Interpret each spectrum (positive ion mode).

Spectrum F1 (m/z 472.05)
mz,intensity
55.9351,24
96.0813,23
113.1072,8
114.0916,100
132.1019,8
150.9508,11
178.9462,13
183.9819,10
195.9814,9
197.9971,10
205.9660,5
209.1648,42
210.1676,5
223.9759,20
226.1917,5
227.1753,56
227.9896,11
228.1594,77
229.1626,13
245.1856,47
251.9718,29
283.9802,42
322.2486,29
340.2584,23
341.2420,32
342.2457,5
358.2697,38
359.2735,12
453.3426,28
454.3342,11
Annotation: By mass alone: 132.1019 C6H14NO2+, 114.0916 C6H12NO+, 113.1072 C6H13N2+, 96.0813 C6H10N+. RT 101 s.

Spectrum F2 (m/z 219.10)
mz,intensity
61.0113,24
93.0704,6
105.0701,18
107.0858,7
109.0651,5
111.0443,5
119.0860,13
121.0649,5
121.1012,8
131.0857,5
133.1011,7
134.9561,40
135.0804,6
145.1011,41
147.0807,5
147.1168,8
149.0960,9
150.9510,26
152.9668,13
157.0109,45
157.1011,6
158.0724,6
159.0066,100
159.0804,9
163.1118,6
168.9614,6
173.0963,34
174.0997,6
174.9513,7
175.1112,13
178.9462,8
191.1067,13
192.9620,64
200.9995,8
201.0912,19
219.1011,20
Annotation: By mass alone: 163.1118 C11H15O+, 159.0804 C11H11O+, 157.1011 C12H13+, 149.0960 C10H13O+, 147.1168 C11H15+, 145.1011 C11H13+, 135.0804 C9H11O+, 133.1011 C10H13+, 131.0857 C10H11+, 121.1012 C9H13+, 121.0649 C8H9O+, 119.0860 C9H11+, 111.0443 C6H7O2+, 109.0651 C7H9O+, 107.0858 C8H11+, 105.0701 C8H9+, 93.0704 C7H9+. RT 58 s.

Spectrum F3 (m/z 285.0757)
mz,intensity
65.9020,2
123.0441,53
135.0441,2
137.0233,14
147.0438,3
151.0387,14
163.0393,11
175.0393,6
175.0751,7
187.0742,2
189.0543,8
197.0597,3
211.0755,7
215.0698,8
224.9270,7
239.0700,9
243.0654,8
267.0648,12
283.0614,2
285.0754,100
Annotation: By mass alone: 137.0233 C7H5O3+, 123.0441 C7H7O2+. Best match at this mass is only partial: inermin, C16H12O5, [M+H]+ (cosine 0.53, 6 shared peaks). RT 91 s.

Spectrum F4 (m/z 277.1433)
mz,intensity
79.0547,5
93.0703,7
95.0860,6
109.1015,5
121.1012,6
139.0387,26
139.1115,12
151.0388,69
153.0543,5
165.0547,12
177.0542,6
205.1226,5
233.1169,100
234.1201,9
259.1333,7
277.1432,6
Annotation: By mass alone: 121.1012 C9H13+, 95.0860 C7H11+, 93.0703 C7H9+, 79.0547 C6H7+. RT 237 s.

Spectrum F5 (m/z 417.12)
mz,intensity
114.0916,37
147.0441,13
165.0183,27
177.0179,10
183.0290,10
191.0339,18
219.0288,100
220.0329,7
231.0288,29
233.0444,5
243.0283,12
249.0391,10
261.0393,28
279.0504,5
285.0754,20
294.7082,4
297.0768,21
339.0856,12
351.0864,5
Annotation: By mass alone: 165.0183 C8H5O4+, 114.0916 C6H12NO+. RT 116 s.

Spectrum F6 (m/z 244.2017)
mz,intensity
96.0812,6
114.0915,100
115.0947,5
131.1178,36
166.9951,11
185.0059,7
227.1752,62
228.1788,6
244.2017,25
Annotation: By mass alone: 131.1178 C6H15N2O+, 114.0915 C6H12NO+, 96.0812 C6H10N+. RT 87 s.

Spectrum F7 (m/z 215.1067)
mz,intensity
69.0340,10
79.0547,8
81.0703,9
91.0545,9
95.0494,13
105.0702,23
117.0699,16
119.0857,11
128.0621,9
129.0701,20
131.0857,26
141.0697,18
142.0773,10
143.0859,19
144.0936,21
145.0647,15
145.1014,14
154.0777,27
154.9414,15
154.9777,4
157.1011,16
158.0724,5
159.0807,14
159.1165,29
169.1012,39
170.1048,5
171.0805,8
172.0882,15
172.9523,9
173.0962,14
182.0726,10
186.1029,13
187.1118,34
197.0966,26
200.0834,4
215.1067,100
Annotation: By mass alone: 173.0962 C12H13O+, 171.0805 C12H11O+, 169.1012 C13H13+, 157.1011 C12H13+, 145.1014 C11H13+, 145.0647 C10H9O+, 143.0859 C11H11+, 131.0857 C10H11+, 129.0701 C10H9+, 119.0857 C9H11+, 117.0699 C9H9+, 105.0702 C8H9+, 95.0494 C6H7O+, 91.0545 C7H7+, 81.0703 C6H9+, 79.0547 C6H7+, 69.0340 C4H5O+. RT 101 s.

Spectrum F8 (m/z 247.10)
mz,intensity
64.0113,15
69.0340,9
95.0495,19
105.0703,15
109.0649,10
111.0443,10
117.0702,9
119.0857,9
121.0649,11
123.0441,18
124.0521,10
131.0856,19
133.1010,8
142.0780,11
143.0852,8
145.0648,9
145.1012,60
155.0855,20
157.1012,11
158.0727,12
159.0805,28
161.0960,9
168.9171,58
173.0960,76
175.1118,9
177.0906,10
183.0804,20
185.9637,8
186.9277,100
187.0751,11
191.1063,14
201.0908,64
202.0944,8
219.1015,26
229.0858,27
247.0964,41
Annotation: By mass alone: 157.1012 C12H13+, 155.0855 C12H11+, 145.1012 C11H13+, 133.1010 C10H13+, 131.0856 C10H11+, 119.0857 C9H11+, 117.0702 C9H9+, 111.0443 C6H7O2+, 109.0649 C7H9O+, 105.0703 C8H9+, 95.0495 C6H7O+, 69.0340 C4H5O+. RT 57 s.

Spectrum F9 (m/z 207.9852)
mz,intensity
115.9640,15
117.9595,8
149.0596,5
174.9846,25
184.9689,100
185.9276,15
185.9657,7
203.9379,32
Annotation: Likely inorganic or metal-containing ion. Estimated probability 0.80. RT 220 s.

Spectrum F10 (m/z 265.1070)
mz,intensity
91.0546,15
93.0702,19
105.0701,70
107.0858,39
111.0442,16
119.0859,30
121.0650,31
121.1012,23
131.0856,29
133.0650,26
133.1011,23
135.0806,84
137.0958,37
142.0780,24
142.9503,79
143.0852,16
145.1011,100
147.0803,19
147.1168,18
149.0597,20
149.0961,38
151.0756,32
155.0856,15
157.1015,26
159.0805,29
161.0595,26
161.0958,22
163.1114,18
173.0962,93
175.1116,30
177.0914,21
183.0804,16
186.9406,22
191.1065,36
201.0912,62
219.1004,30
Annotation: By mass alone: 159.0805 C11H11O+, 157.1015 C12H13+, 155.0856 C12H11+, 151.0756 C9H11O2+, 149.0961 C10H13O+, 147.1168 C11H15+, 145.1011 C11H13+, 135.0806 C9H11O+, 133.1011 C10H13+, 131.0856 C10H11+, 121.1012 C9H13+, 121.0650 C8H9O+, 119.0859 C9H11+, 111.0442 C6H7O2+, 107.0858 C8H11+, 105.0701 C8H9+, 93.0702 C7H9+, 91.0546 C7H7+. RT 57 s.

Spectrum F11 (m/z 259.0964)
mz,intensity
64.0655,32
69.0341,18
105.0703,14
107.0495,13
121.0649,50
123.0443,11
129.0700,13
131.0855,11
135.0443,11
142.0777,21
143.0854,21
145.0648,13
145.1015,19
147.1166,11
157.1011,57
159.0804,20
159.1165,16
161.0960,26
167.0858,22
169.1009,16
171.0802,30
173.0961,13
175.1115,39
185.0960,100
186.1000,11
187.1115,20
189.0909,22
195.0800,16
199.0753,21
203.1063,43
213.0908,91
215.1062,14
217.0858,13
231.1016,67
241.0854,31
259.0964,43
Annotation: By mass alone: 173.0961 C12H13O+, 161.0960 C11H13O+, 159.0804 C11H11O+, 157.1011 C12H13+, 145.1015 C11H13+, 145.0648 C10H9O+, 131.0855 C10H11+, 129.0700 C10H9+, 123.0443 C7H7O2+, 121.0649 C8H9O+, 107.0495 C7H7O+, 105.0703 C8H9+, 69.0341 C4H5O+. RT 100 s.

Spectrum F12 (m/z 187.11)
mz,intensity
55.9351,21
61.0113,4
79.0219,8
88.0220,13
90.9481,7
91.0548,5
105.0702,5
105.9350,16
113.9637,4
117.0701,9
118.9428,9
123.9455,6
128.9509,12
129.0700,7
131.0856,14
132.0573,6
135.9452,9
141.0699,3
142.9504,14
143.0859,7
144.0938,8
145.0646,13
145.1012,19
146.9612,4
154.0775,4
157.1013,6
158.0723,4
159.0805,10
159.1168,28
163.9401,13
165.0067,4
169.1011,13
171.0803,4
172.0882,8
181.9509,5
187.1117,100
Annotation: By mass alone: 169.1011 C13H13+, 159.1168 C12H15+, 159.0805 C11H11O+, 157.1013 C12H13+, 145.1012 C11H13+, 143.0859 C11H11+, 141.0699 C11H9+, 131.0856 C10H11+, 129.0700 C10H9+, 117.0701 C9H9+, 105.0702 C8H9+, 91.0548 C7H7+. RT 101 s.

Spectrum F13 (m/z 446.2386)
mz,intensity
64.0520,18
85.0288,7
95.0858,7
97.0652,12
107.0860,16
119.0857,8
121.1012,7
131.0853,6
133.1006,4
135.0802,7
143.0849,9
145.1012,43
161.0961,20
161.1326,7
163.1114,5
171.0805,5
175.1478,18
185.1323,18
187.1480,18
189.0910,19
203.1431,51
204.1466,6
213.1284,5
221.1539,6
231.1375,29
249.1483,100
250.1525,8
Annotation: By mass alone: 161.1326 C12H17+, 161.0961 C11H13O+, 145.1012 C11H13+, 121.1012 C9H13+, 119.0857 C9H11+, 107.0860 C8H11+, 97.0652 C6H9O+, 95.0858 C7H11+, 85.0288 C4H5O2+. RT 134 s.

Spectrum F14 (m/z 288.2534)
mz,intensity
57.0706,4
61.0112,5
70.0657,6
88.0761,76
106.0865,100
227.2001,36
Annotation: By mass alone: 106.0865 C4H12NO2+, 88.0761 C4H10NO+, 70.0657 C4H8N+. RT 302 s.

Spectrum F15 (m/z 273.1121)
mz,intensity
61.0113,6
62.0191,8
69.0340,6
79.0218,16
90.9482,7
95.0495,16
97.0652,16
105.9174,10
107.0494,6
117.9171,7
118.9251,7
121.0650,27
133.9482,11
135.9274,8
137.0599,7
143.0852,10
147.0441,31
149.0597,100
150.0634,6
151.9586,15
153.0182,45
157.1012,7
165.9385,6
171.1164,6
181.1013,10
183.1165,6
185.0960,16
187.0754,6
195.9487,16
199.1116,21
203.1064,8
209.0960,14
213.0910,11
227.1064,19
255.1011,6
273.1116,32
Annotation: By mass alone: 157.1012 C12H13+, 121.0650 C8H9O+, 107.0494 C7H7O+, 97.0652 C6H9O+, 95.0495 C6H7O+, 69.0340 C4H5O+. RT 122 s.

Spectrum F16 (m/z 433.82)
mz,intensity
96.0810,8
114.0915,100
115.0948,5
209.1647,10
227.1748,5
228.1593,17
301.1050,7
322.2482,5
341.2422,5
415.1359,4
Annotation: By mass alone: 114.0915 C6H12NO+, 96.0810 C6H10N+. RT 156 s.

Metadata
Species: Euphorbiaceae
MS platform: Q-Exactive Plus
Preparation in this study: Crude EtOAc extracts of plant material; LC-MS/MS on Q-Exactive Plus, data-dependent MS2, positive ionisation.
Run details: setting: New Caledonia; method: Q-Exactive Plus, ddMS2, positive mode; extract: ethyl acetate; material: plant crude extract
Study: New Caledonian Euphorbiaceae part2
Repository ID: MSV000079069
